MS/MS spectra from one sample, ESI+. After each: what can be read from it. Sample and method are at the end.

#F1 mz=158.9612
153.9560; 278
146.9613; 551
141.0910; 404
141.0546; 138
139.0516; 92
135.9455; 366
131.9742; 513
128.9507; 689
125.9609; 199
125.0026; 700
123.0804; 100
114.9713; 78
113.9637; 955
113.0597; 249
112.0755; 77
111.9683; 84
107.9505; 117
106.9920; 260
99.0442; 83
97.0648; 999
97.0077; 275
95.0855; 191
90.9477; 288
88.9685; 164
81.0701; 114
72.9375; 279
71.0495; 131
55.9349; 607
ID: Reads as iron adduct ion (FeC3H5NO3+). RT 0.8 min.

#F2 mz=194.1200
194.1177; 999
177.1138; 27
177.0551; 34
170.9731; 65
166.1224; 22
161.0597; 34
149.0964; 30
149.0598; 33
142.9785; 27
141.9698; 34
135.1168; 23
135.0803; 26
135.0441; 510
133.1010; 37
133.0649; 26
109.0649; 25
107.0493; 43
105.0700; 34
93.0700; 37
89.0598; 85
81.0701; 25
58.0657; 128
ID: Likely formula C11H15NO2 ([M+H]+, ion C11H16NO2+). RT 0.9 min.
Candidates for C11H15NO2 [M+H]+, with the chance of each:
Butyl 4-aminobenzoate, CCCCOC(=O)c1ccc(N)cc1 0.20
pentyl pyridine-4-carboxylate, CCCCCOC(=O)c1ccncc1 0.04
other 0.76
Assigned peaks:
58.0657: C3H8N+
81.0701: C6H9+
93.0700: C7H9+
105.0700: C8H9+ (C3H7NO2 lost)
107.0493: C7H7O+ (C4H9NO lost)
109.0649: C7H9O+ (C4H7NO lost)
133.0649: C9H9O+ (C2H7NO lost)
133.1010: C10H13+ (CH3NO2 lost)
135.0441: C8H7O2+ (C3H9N lost)
135.0803: C9H11O+ (C2H5NO lost)
135.1168: C10H15+ (CHNO2 lost)
149.0598: C9H9O2+ (C2H7N lost)
149.0964: C10H13O+ (CH3NO lost)
166.1224: C10H16NO+ (CO lost)
194.1177: C11H16NO2+ precursor

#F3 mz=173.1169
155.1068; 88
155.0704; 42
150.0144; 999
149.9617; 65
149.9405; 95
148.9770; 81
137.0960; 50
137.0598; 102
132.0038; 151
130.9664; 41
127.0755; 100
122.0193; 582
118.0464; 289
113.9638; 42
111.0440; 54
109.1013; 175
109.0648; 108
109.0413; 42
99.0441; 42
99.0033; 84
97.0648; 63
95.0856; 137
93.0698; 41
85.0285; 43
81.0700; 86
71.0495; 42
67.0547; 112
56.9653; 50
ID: Likely formula C9H16O3 ([M+H]+, ion C9H17O3+). Much of the strong signal is not assigned to this ion. RT 0.9 min.

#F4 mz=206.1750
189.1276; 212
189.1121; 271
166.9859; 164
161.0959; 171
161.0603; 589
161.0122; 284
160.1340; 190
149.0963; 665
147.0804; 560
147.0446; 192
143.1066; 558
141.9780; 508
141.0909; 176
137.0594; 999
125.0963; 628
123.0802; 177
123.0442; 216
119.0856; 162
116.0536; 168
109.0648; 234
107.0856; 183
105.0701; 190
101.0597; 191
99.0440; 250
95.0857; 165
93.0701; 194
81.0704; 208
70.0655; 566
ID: Ion formula probably C10H24NO3+. RT 0.9 min.

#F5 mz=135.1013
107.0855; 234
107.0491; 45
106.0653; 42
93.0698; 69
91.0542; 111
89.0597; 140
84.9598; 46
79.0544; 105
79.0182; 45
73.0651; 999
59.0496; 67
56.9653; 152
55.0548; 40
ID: Likely formula C6H14O3 ([M+H]+, ion C6H15O3+). A better scan would help confirm this. RT 0.7 min.
Candidates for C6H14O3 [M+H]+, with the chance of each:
2-(2-Ethoxyethoxy)ethanol, CCOCCOCCO 0.47
2-(1-ethoxyethoxy)ethanol, CCOC(C)OCCO 0.03
other 0.50
Assigned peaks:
55.0548: C4H7+ (C2H8O3 lost)
59.0496: C3H7O+ (C3H8O2 lost)
73.0651: C4H9O+ (C2H6O2 lost)
89.0597: C4H9O2+ (C2H6O lost)

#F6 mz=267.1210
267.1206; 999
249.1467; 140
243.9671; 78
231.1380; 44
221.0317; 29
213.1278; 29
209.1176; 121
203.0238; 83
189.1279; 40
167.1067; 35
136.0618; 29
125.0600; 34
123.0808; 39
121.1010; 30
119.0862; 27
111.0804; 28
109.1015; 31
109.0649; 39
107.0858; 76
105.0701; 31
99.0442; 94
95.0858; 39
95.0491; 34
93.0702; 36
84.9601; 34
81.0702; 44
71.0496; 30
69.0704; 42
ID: Ion formula probably C12H20NaO5+. This ion alone may not settle the call. RT 0.9 min.
Assigned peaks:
69.0704: C5H9+
71.0496: C4H7O+
81.0702: C6H9+
93.0702: C7H9+
95.0491: C6H7O+
95.0858: C7H11+
99.0442: C5H7O2+
105.0701: C8H9+
107.0858: C8H11+
109.0649: C7H9O+
109.1015: C8H13+
111.0804: C7H11O+
119.0862: C9H11+
121.1010: C9H13+
123.0808: C8H11O+
125.0600: C7H9O2+
167.1067: C10H15O2+
209.1176: C12H17O3+ (H3NaO2 lost)
267.1206: C12H20NaO5+ precursor

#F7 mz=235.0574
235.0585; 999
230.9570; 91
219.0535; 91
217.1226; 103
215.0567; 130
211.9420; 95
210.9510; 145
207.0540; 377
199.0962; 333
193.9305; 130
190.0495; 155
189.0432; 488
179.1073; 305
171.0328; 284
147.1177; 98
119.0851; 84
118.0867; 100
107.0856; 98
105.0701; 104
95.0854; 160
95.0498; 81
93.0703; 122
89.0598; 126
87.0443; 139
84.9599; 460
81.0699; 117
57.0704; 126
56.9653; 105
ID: Ion formula probably C10H12NaO5+. This ion alone may not settle the call. RT 0.7 min.

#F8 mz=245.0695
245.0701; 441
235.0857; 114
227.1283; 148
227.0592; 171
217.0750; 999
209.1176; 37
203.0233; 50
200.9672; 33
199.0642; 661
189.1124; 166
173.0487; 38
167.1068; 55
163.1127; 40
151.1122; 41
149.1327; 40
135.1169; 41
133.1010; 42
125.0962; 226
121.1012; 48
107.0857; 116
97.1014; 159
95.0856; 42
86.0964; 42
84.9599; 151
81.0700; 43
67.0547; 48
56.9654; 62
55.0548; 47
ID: Reads as metal adduct ion. RT 0.8 min.

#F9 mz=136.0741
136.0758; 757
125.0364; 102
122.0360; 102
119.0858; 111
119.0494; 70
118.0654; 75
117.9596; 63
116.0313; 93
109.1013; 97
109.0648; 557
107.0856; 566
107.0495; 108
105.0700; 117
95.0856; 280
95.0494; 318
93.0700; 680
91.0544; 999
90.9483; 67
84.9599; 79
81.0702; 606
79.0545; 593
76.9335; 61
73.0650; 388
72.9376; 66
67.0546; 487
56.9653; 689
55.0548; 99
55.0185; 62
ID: Fragments with one fitting formula: 118.0654 C8H8N+, 109.0648 C7H9O+, 107.0495 C7H7O+, 105.0700 C8H9+, 95.0494 C6H7O+, 93.0700 C7H9+, 91.0544 C7H7+, 81.0702 C6H9+, 79.0545 C6H7+, 73.0650 C4H9O+, 67.0546 C5H7+, 55.0548 C4H7+, 55.0185 C3H3O+. Commonly read as 91.0544 (benzyl or tropylium), though other structures fit. RT 1.0 min.

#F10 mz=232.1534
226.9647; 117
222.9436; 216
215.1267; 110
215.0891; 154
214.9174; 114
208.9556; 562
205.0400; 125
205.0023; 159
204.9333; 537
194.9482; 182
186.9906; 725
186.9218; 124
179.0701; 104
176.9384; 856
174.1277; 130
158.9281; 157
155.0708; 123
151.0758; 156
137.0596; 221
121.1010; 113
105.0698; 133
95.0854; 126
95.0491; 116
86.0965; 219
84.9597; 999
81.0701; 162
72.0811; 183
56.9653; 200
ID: Ion formula probably C11H22NO4+. Much of the strong signal is not assigned to this ion. RT 0.8 min.

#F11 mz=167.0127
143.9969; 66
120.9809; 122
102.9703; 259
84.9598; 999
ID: Reads as inorganic or metal-containing ion. RT 0.8 min.

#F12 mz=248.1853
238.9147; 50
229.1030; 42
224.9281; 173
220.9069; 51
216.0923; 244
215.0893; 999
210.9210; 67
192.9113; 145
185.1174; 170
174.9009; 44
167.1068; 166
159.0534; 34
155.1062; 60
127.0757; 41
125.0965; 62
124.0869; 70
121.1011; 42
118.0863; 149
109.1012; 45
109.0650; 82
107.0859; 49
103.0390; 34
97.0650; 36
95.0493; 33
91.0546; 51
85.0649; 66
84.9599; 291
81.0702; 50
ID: Ion formula probably C12H26NO4+. A better scan would help confirm this. Much of the strong signal is not assigned to this ion. RT 0.7 min.

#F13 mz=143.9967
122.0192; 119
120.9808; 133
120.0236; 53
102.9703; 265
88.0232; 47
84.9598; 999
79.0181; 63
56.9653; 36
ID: Reads as inorganic or metal-containing ion. RT 0.8 min.

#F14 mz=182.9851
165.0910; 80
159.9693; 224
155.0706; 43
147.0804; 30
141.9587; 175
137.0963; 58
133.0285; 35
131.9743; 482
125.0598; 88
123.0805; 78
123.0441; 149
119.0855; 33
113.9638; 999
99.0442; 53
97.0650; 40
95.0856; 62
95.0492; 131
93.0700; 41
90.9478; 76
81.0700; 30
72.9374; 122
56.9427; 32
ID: Reads as iron adduct ion (FeC5H7N2O2+). A better scan would help confirm this. RT 0.8 min.

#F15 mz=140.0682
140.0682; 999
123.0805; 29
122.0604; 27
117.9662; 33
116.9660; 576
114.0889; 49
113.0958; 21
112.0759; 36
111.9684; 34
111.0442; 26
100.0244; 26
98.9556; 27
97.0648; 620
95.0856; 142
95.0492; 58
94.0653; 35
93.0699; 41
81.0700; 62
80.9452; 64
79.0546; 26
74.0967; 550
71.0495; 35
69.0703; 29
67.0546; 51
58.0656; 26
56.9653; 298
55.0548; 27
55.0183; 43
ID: Ion formula probably C5H11NNaO2+. This spectrum alone may not be enough to confirm it. Much of the strong signal is not assigned to this ion. RT 0.7 min.

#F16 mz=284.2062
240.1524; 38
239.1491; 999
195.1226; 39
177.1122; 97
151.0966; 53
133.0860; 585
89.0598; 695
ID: Tentatively 3,6,9,12,15-Pentaoxaheptadecan-1-ol, CCOCCOCCOCCOCCOCCO (C12H26O6, [M+NH4]+). Likely class: Organooxygen compounds. RT 0.9 min.
Candidates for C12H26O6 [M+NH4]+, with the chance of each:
3,6,9,12,15-Pentaoxaheptadecan-1-ol, CCOCCOCCOCCOCCOCCO 0.55
other 0.45
Assigned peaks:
89.0598: C4H9O2+
133.0860: C6H13O3+
151.0966: C6H15O4+
239.1491: C10H23O6+ (C2H7N lost)

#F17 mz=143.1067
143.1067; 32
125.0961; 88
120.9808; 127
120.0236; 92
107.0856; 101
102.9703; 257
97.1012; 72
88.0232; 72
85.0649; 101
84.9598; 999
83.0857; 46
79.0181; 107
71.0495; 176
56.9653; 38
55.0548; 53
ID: Ion formula probably C8H15O2+. Much of the strong signal is not assigned to this ion. RT 0.8 min.

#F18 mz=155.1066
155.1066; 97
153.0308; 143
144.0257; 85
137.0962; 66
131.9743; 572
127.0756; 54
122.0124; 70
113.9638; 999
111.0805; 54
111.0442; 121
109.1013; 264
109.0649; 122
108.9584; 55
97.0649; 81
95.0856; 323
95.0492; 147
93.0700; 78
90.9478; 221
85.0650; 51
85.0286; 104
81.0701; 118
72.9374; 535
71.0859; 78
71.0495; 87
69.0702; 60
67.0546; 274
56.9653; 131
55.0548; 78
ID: Likely formula C9H14O2 ([M+H]+, ion C9H15O2+). Much of the strong signal is not assigned to this ion. RT 0.9 min.

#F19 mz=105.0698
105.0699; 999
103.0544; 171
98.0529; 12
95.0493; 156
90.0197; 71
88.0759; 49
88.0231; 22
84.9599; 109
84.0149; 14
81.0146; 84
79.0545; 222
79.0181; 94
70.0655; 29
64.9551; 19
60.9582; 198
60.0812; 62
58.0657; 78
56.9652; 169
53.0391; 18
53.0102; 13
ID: Fragments with one fitting formula: 103.0544 C8H7+, 79.0545 C6H7+, 53.0391 C4H5+. RT 0.8 min.

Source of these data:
Sample origin: Homo sapiens
Instrument: Q Exactive
Preparation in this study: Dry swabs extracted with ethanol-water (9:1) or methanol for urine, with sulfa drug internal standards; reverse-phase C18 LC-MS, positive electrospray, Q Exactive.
Material: anal region
Method: C18 positive ESI, Q Exactive
Extract: ethanol-water (9:1)
Clinical group: healthy
Title: Amerindians UrbanizationGradient
MassIVE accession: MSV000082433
